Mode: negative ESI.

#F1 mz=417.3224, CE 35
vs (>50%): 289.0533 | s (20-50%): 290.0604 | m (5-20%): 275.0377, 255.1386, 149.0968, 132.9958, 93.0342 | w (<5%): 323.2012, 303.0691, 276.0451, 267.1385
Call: Tentative composition C23H45O6-. This scan alone may not settle the call. RT = 0.9 min

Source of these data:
Organism: Homo sapiens
Acquired on: Thermo Orbitrap Fusion Lumos Tribrid
Preparation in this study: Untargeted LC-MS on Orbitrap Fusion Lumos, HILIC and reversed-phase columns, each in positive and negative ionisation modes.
Run details: material: pre-infusion CD19 CAR-T cells; clinical group: leukemia; method: HILIC negative mode; sample source: CAR-T cells; outcome: Long term responders
Title: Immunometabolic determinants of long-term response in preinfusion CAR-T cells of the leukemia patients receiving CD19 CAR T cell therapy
